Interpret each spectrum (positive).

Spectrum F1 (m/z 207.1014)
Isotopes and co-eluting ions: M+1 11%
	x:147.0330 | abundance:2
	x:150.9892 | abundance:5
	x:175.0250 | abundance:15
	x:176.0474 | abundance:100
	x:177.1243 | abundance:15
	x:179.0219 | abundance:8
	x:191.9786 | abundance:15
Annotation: Ion formula probably C12H15O3+. Observed at 44.4 min. CE 35.

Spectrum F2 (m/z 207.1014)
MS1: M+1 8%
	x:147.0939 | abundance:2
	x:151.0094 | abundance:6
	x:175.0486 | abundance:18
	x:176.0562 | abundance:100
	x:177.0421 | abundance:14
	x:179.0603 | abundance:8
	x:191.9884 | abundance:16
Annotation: Ion formula probably C12H15O3+. This scan alone may not settle the call. Much of the strong signal is not assigned to this ion. Observed at 44.4 min. CE 35.

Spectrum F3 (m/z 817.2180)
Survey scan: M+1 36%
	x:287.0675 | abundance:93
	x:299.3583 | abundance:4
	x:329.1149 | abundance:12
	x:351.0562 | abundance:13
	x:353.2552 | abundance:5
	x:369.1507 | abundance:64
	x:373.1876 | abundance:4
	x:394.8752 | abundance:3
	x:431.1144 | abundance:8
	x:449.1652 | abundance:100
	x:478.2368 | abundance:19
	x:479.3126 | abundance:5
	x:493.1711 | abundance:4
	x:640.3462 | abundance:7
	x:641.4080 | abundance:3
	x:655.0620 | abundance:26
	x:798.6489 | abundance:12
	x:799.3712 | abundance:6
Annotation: Ion formula probably C38H41O20+. This scan alone may not settle the call. Observed at 44.7 min. CE 35.

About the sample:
Listed for the study as a whole: Petroselinum crispum, blank sample
MS platform: LTQ-FT (Thermo Fisher Scientific)
This injection: organism: Petroselinum crispum; treatment: greenhouse grown, 34S labeled; tissue: shoot; cultivar: Paramount
Dataset: LC-MS analysis of parsley
